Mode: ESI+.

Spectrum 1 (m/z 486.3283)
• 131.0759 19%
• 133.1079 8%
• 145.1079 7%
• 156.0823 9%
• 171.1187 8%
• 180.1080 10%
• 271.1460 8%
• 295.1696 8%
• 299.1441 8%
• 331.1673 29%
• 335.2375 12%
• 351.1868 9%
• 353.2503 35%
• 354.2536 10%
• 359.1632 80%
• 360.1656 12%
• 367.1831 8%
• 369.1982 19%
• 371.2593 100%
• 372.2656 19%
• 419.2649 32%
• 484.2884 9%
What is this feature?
Fragments with one fitting formula: 171.1187 C13H15+, 156.0823 C11H10N+, 145.1079 C5H13N4O+. RT 281 s.

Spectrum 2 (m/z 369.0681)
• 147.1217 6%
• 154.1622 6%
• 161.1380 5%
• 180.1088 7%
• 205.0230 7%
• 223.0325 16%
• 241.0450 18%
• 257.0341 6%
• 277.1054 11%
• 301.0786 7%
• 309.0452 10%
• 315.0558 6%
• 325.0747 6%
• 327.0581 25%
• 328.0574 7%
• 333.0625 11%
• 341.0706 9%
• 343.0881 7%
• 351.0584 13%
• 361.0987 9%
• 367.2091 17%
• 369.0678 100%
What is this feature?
Losses from the precursor: H2O to 351.0584, C2H2O to 327.0581, C2H4O2 to 309.0452. RT 265 s.

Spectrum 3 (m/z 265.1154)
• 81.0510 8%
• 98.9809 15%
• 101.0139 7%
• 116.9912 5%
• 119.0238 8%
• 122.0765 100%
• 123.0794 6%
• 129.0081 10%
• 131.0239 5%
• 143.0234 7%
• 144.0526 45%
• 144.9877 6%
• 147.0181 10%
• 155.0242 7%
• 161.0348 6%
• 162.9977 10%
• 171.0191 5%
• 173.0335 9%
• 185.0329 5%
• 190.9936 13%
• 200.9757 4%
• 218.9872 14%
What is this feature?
Ion formula probably C12H17N4OS+. (p = 0.66). RT 23 s.

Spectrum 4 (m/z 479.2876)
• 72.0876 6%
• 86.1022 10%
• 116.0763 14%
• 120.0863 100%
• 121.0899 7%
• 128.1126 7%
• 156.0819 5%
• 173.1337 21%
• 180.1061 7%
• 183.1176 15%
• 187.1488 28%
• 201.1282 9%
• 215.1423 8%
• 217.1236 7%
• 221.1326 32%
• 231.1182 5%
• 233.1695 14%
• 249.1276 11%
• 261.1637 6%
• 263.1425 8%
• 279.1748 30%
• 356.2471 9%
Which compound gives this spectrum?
Fragments with one fitting formula: 173.1337 C13H17+, 156.0819 C11H10N+. RT 233 s.

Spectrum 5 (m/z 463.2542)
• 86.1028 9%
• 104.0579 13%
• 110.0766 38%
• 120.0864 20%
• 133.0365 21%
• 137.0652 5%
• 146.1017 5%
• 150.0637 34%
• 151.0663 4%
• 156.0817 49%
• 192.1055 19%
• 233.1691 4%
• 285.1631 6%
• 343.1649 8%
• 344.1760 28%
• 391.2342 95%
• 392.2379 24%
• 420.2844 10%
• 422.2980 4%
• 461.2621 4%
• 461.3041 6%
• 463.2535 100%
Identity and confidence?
Ion formula probably C26H39O5S+. This ion alone may not settle the call. Some main peaks are unassigned, so the spectrum may be mixed. RT 250 s.

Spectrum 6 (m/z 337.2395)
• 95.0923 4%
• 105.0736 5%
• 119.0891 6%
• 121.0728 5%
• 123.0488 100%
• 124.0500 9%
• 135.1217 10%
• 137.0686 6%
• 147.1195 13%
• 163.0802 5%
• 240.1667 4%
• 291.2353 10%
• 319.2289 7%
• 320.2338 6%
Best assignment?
Ion formula probably C20H33O4+. A better scan would help confirm this. Some main peaks are unassigned, so the spectrum may be mixed. RT 382 s.

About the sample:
Source: Mus musculus
Acquired on: impact
Preparation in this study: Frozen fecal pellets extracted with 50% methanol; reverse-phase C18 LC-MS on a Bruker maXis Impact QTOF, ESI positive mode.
Sample: extract: 50% methanol; health: Chagas disease (infected); infection phase: post; time: day 28 post-infection; material: feces; method: LC-MS C18 positive ESI, maXis Impact; latitude and longitude as deposited: 32.84 N, 117.26 W; treatment: Trypanosoma cruzi infection (CL+Luc)
MassIVE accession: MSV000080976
